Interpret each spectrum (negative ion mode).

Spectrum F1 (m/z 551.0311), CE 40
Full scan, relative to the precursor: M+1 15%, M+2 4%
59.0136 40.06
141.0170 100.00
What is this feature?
Likely salt cluster ion: C14H21O14Na6-. (p = 0.94). Retention time: 600 s.

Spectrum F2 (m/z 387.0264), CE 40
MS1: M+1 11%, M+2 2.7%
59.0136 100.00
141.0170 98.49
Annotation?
Likely salt cluster ion: C10H15O10Na4-. (p = 0.95). Retention time: 583 s.

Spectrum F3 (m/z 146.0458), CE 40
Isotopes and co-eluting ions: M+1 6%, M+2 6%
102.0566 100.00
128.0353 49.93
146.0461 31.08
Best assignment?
[M-H]- of C5H9NO4; best candidate, uncertain: glutamic acid, NC(CCC(=O)O)C(=O)O. Likely class: Carboxylic acids and derivatives. (p = 0.68). Retention time: 614 s.
Assigned peaks: 146.0461: C5H8NO4- (precursor); 128.0353: C5H6NO3- (H2O lost); 102.0566: C4H8NO2- (CO2 lost)
Ranked candidates for C5H9NO4 [M-H]-: glutamic acid, NC(CCC(=O)O)C(=O)O: 68%; not listed: 32%

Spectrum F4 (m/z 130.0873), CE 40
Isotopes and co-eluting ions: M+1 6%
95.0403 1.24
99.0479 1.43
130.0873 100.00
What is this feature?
Tentative composition C6H12NO2-. A better scan would help confirm this. Retention time: 575 s.

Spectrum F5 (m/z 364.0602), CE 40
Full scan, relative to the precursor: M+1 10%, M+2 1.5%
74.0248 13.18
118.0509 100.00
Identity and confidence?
Candidate ion formulas, none certain: C15H14N3O6S- 0.69. The first would be C15H15N3O6S as [M-H]-. Assuming C15H14N3O6S-: peaks explained: 118.0509 C4H8NO3-, 74.0248 C2H4NO2-. Retention time: 587 s.

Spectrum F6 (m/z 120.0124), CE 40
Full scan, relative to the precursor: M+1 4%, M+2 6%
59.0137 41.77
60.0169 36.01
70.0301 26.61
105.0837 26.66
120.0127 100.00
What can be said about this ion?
Likely formula C3H7NO2S ([M-H]-, ion C3H6NO2S-). (p = 0.77). Retention time: 571 s.
Assigned peaks: 120.0127: C3H6NO2S- (precursor); 70.0301: C3H4NO- (H2OS lost); 59.0137: C2H3O2- (CH3NS lost)
Ranked candidates for C3H7NO2S [M-H]-: Cysteine, NC(CS)C(=O)O: 12%; N-hydroxy-N-sulfanylpropanamide, CCC(=O)N(O)S: 3%; not listed: 85%

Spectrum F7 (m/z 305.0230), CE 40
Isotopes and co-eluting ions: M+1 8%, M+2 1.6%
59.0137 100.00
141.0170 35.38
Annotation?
Likely salt cluster ion: C8H12O8Na3-. (p = 0.97). Retention time: 625 s.

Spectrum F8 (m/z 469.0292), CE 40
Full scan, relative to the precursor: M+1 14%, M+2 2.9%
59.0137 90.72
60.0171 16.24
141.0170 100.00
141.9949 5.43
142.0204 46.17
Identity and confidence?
Likely salt cluster ion: C12H18O12Na5-. (p = 0.61). Retention time: 574 s.

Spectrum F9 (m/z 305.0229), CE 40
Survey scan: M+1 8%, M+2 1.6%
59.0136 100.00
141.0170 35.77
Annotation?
Likely salt cluster ion: C8H12O8Na3-. (p = 0.97). Retention time: 591 s.

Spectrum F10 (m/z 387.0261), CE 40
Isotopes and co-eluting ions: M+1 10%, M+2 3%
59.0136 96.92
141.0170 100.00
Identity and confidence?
Likely salt cluster ion: C10H15O10Na4-. (p = 0.95). Retention time: 595 s.

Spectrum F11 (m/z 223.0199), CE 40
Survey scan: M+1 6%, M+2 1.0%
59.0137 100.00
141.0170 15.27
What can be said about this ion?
Likely salt cluster ion: C6H9O6Na2-. (p = 0.97). Retention time: 575 s.

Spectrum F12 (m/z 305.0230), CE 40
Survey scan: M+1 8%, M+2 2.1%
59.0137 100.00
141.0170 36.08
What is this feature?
Likely salt cluster ion: C8H12O8Na3-. (p = 0.97). Retention time: 603 s.

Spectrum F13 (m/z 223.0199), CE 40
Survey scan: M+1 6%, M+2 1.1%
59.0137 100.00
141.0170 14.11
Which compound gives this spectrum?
Likely salt cluster ion: C6H9O6Na2-. (p = 0.97). Retention time: 587 s.

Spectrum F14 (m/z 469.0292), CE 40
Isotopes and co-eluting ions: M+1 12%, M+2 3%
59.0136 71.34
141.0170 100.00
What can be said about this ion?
Likely salt cluster ion: C12H18O12Na5-. (p = 0.92). Retention time: 619 s.

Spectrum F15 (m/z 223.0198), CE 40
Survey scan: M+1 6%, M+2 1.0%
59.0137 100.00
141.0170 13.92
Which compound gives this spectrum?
Likely salt cluster ion: C6H9O6Na2-. (p = 0.97). Retention time: 620 s.

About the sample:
Organism: Mus musculus
Acquired on: Thermo Q Exactive Orbitrap
Study design: Mouse embryonic stem cell derived eye organoids were analysed by LC-MS/MS without isotopic labeling to document the natural abundance of isotopic carbons in metabolites. Three biologically independent samples were collected with no treatment.
Run details: extract: 80% methanol; genotype: wild type; material: embryonic stem cell derived eye organoids; treatment: none (no isotopic labeling); strain: Rx-GFP knock-in EB5 embryonic stem cell line
Data set: Natural abundance of isotopic metabolite detection in mouse eye orgnaoids.
